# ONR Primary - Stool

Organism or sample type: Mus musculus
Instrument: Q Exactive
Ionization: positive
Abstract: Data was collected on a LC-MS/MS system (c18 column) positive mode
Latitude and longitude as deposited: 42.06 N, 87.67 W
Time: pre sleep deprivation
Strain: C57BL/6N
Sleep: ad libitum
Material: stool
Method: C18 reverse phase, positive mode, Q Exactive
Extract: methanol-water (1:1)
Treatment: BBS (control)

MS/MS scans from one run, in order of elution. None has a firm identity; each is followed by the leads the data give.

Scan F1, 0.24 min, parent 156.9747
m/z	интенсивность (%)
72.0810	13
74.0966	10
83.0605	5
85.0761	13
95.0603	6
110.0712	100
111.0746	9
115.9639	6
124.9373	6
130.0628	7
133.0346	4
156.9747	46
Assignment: No confident match or formula.

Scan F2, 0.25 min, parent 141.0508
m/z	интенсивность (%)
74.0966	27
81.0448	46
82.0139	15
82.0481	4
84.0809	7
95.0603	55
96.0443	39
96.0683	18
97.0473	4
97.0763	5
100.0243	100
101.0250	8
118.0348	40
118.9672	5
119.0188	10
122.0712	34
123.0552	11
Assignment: Likely magnesium adduct ion: MgC4H9N2O2+. This scan alone may not settle the call.

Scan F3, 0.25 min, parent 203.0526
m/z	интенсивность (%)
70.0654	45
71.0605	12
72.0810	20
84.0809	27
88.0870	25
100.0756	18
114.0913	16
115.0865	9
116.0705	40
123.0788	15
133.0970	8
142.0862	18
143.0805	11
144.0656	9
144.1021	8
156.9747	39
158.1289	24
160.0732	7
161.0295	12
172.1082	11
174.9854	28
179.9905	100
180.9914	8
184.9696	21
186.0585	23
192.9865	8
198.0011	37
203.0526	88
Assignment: Low-mass fragments fit 71.0605 C3H7N2+.

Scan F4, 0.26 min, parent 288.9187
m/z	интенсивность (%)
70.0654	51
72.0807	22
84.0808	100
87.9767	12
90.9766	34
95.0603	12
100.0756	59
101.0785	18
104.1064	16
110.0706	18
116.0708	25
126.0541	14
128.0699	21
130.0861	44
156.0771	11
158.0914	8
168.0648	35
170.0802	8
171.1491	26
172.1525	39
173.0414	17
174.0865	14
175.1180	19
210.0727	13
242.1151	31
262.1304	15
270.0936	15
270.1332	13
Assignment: Low-mass fragments fit 84.0808 C5H10N+, 72.0807 C4H10N+, 70.0654 C4H8N+. Possible markers: 84.0808 (lysine or pipecolate immonium), 70.0654 (proline immonium).

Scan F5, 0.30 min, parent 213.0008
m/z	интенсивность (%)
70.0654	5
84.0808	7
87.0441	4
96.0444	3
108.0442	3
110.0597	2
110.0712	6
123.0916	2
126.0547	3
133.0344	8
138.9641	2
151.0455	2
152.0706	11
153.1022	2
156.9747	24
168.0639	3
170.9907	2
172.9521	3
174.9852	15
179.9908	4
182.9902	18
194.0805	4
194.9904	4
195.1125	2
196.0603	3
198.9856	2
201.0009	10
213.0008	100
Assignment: Mass differences fit H2O to 194.9904, CH2O to 182.9902, HPO3 to 133.0344.

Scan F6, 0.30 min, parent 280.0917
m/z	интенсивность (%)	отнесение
70.0654	11	C4H8N+
84.0808	56	C5H10N+
86.0600	10	C4H8NO+
86.0965	20	C5H12N+
87.0440	5	C4H7O2+
97.0283	9	C5H5O2+
98.0602	5	C5H8NO+
98.9754	5
100.0756	5	C5H10NO+
104.1068	85	C5H14NO+ choline
110.0710	9
112.0755	13	C6H10NO+
114.0550	5	C5H8NO2+
122.0711	16
128.0705	5	C6H10NO2+
130.0862	41	C6H12NO2+
134.0596	5	C8H8NO+
142.0860	19	C7H12NO2+
144.0476	12
152.0707	11	C8H10NO2+
158.0631	24
185.1647	5
191.0433	11	C5H13NaO4P+ loss of C3H7NO2
198.0751	5
221.0184	100	C5H11NaO6P+ (*CCOP(=O)([O-])OCC(O)CO)
244.1175	11
262.1283	42
280.0894	21	C8H20NNaO6P+ (precursor)
Assignment: Glycero-3-phosphocholine, C[N+](C)(C)CCOP(=O)([O-])OCC(O)CO; C8H20NO6P, [M+Na]+. No standard was run. Likely class: Glycerophospholipids. This scan alone may not settle the call.
Chance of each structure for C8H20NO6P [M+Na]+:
  Glycero-3-phosphocholine, C[N+](C)(C)CCOP(=O)([O-])OCC(O)CO 0.91
  other 0.09

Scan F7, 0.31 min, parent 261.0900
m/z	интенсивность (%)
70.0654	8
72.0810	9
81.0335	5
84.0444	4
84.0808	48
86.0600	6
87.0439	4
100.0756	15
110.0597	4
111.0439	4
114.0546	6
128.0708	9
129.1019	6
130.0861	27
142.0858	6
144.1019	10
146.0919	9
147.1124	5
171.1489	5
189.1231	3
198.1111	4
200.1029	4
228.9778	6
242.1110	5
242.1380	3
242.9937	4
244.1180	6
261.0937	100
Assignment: Ranked ion formulas (unconfirmed): C10H17N2O4S+ 0.34. Low-mass fragments fit 147.1124 C6H15N2O2+, 144.1019 C7H14NO2+, 130.0861 C6H12NO2+, 129.1019 C6H13N2O+, 128.0708 C6H10NO2+, 114.0546 C5H8NO2+, 111.0439 C6H7O2+, 100.0756 C5H10NO+, 87.0439 C4H7O2+, 86.0600 C4H8NO+, 84.0808 C5H10N+, 84.0444 C4H6NO+, 81.0335 C5H5O+, 72.0810 C4H10N+, 70.0654 C4H8N+. Possible markers: 84.0808 (lysine or pipecolate immonium), 70.0654 (proline immonium).

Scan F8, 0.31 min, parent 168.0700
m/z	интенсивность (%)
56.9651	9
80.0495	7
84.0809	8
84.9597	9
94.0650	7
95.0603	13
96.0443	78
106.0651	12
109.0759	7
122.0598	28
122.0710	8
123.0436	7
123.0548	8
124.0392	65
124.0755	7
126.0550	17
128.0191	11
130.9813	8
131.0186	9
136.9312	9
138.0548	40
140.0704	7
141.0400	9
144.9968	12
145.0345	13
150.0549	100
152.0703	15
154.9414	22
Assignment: Low-mass fragments fit 109.0759 C6H9N2+, 106.0651 C7H8N+, 95.0603 C5H7N2+, 94.0650 C6H8N+.

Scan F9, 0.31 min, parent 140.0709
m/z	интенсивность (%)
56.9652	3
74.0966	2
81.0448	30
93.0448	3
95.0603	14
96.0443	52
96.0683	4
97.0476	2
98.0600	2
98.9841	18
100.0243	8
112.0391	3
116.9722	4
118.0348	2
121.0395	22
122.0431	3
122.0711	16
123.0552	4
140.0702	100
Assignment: Ion formula probably C7H10NO2+. This spectrum alone may not be enough to confirm it.

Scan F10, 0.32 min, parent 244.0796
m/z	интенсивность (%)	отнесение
58.0656	25	C3H8N+
70.0653	50	C4H8N+
72.0813	13	C4H10N+
84.0448	12	C4H6NO+
84.0808	82	C5H10N+
85.0287	11	C4H5O2+
86.0602	10	C4H8NO+
97.0287	16	C5H5O2+
98.0603	14	C5H8NO+
100.0759	15	C5H10NO+
110.0715	15
112.0507	18
112.0760	10	C6H10NO+
116.0708	17	C5H10NO2+
128.0702	30	C6H10NO2+
130.0861	22	C6H12NO2+
149.0117	9
152.0708	40	C8H10NO2+ loss of H5NaO4
180.0653	22
184.0972	13
198.0755	11
198.1106	29
199.1064	9
208.0973	12
225.1237	13
226.0695	27
226.1046	32
244.0794	100	C8H15NNaO6+ (precursor)
Assignment: Ion C8H15NNaO6+, likely [M+Na]+ of C8H15NO6; structure open. This scan alone may not settle the call.
Chance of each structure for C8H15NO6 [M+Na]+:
  N-acetylglucosamine, CC(=O)NC1C(O)OC(CO)C(O)C1O 0.18
  CN(C=O)C1C(O)OC(CO)C(O)C1O 0.10
  N-Acetyl-D-Mannosamine, CC(=O)NC(C=O)C(O)C(O)C(O)CO 0.07
  other 0.65

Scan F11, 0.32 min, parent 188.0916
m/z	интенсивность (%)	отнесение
70.0654	18	C4H8N+
72.0810	21	C4H10N+
82.0651	9	C5H8N+
83.0491	5	C5H7O+
84.0808	36	C5H10N+
87.0439	6	C4H7O2+
96.0807	6	C6H10N+ loss of C2H4O4
98.0600	13	C5H8NO+ loss of C3H6O3
98.0963	7	C6H12N+ loss of C2H2O4
100.0756	30	C5H10NO+ loss of C3H4O3
101.0597	7	C5H9O2+ loss of C3H5NO2
112.0754	7	C6H10NO+ loss of C2H4O3
114.0912	11	C6H12NO+ loss of C2H2O3
124.0757	10	C7H10NO+ loss of CH2O2 + H2O
126.0912	21	C7H12NO+ loss of CH2O3
127.1229	7
128.0705	100	C6H10NO2+ loss of C2H4O2
128.1066	7
130.0861	13	C6H12NO2+ loss of C2H2O2
140.0526	10
142.0862	87	C7H12NO2+ loss of CH2O2
142.1225	8
144.1018	19	C7H14NO2+ loss of CO2
170.0629	87
170.0804	23	C8H12NO3+ loss of H2O
170.1175	19
171.1493	10
188.0912	66	C8H14NO4+ (precursor)
Assignment: Ion C8H14NO4+, likely [M+H]+ of C8H13NO4; structure open.

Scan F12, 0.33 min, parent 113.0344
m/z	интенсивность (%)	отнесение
56.9652	2
68.0498	3
70.0290	37	C3H4NO+ loss of HNCO
70.0654	5
72.9373	19
84.0808	2
90.9476	9
95.0239	6	C4H3N2O+ loss of H2O
96.0079	25	C4H2NO2+ loss of NH3
100.0243	2
108.9583	2
113.0344	100	C4H5N2O2+ (precursor)
Assignment: [M+H]+ of C4H4N2O2, probably Uracil, O=c1cc[nH]c(=O)[nH]1. Likely class: Diazines.
Chance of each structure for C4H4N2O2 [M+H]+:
  Uracil, O=c1cc[nH]c(=O)[nH]1 0.79
  other 0.21

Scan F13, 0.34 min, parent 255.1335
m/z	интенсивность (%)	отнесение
70.0654	14	C4H8N+
84.0808	100	C5H10N+
85.0283	13	C4H5O2+
87.0441	8	C4H7O2+
101.0597	7	C5H9O2+
108.0443	14	C6H6NO+
109.0759	10	C6H9N2+
110.0714	12
114.0551	7	C5H8NO2+
123.0550	19	C6H7N2O+
126.0218	7
126.0548	52	C6H8NO2+
130.0499	7	C5H8NO3+
130.0862	34	C6H12NO2+
138.0555	7	C7H8NO2+
152.0706	9	C8H10NO2+
153.0658	33	C7H9N2O2+
154.0862	11	C8H12NO2+
155.0803	7
192.0994	9
196.0719	57
210.0869	9
210.1106	9
210.1245	14
237.0864	8
238.0693	8
238.1055	9
255.1346	87	C12H19N2O4+ (precursor)
Assignment: Ion C12H19N2O4+, likely [M+H]+ of C12H18N2O4; structure open. Likely class: Carboxylic acids and derivatives.
Chance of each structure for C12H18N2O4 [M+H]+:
  Pyridosine, Cc1cc(=O)c(O)cn1CCCCC(N)C(=O)O 0.17
  Furosine, NC(CCCCNCC(=O)c1ccco1)C(=O)O 0.06
  other 0.77

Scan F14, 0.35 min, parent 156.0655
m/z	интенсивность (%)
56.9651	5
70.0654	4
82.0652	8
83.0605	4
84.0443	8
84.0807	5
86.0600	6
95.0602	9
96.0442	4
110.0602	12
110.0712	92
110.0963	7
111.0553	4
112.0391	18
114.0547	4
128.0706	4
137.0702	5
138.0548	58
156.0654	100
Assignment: The ion is C7H10NO3+. This scan alone may not settle the call.

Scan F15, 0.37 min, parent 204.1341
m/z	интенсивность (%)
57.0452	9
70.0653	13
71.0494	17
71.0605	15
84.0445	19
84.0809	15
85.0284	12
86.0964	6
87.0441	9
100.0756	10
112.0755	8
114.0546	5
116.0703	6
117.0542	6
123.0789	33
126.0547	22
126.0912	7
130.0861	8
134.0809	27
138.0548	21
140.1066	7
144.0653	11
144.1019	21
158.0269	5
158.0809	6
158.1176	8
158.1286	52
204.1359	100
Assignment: Ranked ion formulas (unconfirmed): C8H18N3O3+ 0.87. If right, neutral C8H17N3O3, [M+H]+. Assuming C8H18N3O3+: fragment formulas: 158.1286 C7H16N3O+, 158.0809 C7H12NO3+, 144.1019 C7H14NO2+, 144.0653 C6H10NO3+, 134.0809 C5H12NO3+, 130.0861 C6H12NO2+, 126.0912 C7H12NO+, 126.0547 C6H8NO2+, 117.0542 C5H9O3+, 116.0703 C5H10NO2+, 114.0546 C5H8NO2+, 112.0755 C6H10NO+, 100.0756 C5H10NO+, 87.0441 C4H7O2+, 86.0964 C5H12N+, 85.0284 C4H5O2+, 84.0809 C5H10N+, 84.0445 C4H6NO+, 71.0605 C3H7N2+, 71.0494 C4H7O+, 70.0653 C4H8N+, 57.0452 C2H5N2+. Mass differences fit CH2O2 to 158.1286.

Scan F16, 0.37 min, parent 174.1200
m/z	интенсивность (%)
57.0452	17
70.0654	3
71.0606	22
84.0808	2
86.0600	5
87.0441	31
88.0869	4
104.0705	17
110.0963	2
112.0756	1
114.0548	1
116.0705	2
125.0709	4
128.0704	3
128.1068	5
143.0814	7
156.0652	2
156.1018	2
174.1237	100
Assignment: Unknown.

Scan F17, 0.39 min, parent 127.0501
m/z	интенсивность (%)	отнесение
55.0546	2	C4H7+ loss of CN2O2
56.0499	2	C3H6N+ loss of C2HNO2
81.0336	3
82.0288	2	C4H4NO+ loss of CH3NO
82.0652	10
84.0444	11	C4H6NO+ loss of HNCO
84.0808	2
86.9926	2
98.0601	1
100.0242	4
100.0756	2
105.0032	4
109.0283	3
109.0396	8	C5H5N2O+ loss of H2O
110.0236	31	C5H4NO2+ loss of NH3
127.0500	100	C5H7N2O2+ (precursor)
Assignment: [M+H]+ of C5H6N2O2, probably Thymine, Cc1cnc(O)nc1O. Likely class: Diazines.
Chance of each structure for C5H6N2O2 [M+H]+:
  Thymine, Cc1cnc(O)nc1O 0.87
  other 0.13

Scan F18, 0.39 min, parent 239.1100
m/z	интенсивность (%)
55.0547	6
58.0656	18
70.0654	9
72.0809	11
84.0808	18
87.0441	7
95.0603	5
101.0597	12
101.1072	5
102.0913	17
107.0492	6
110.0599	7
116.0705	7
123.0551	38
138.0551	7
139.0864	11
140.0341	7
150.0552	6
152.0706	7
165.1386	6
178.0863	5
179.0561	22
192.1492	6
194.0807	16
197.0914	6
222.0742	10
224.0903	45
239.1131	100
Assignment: Low-mass fragments fit 165.1386 C10H17N2+, 139.0864 C7H11N2O+, 116.0705 C5H10NO2+, 110.0599 C6H8NO+, 107.0492 C7H7O+, 102.0913 C5H12NO+, 101.1072 C5H13N2+, 101.0597 C5H9O2+, 95.0603 C5H7N2+, 87.0441 C4H7O2+, 84.0808 C5H10N+, 72.0809 C4H10N+, 70.0654 C4H8N+, 58.0656 C3H8N+, 55.0547 C4H7+. Possible markers: 84.0808 (lysine or pipecolate immonium), 70.0654 (proline immonium).

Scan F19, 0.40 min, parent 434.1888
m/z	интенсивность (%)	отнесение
70.0653	7	C4H8N+
72.0810	17	C4H10N+
84.0808	5	C5H10N+
110.0963	3	C7H12N+
112.0392	5	C5H6NO2+
112.1119	5	C7H14N+
127.0864	16	C6H11N2O+
129.1384	2	C7H17N2+
151.0864	4	C8H11N2O+
159.0585	4	C6H11N2OS+
169.0969	39	C8H13N2O2+
183.1124	4	C9H15N2O2+
201.0689	24
235.0566	4
240.1698	4	C12H22N3O2+
257.1967	5	C12H25N4O2+
266.0979	3	C9H20N3O2S2+
272.1420	3	C12H22N3O2S+
289.1690	3	C12H25N4O2S+
304.1148	3	C12H22N3O2S2+
306.1290	6	C12H24N3O2S2+
323.1562	14	C12H27N4O2S2+
374.1674	3	C15H28N5O2S2+ loss of C2H4O2
375.1507	3	C15H27N4O3S2+ loss of C2H5NO
392.1772	5	C15H30N5O3S2+ loss of C2H2O
416.1783	7	C17H30N5O3S2+ loss of H2O
417.1626	3	C17H29N4O4S2+ loss of NH3
434.1883	100	C17H32N5O4S2+ (precursor)
Assignment: Ion C17H32N5O4S2+, likely [M+H]+ of C17H31N5O4S2; structure open. Likely class: Carboxylic acids and derivatives.
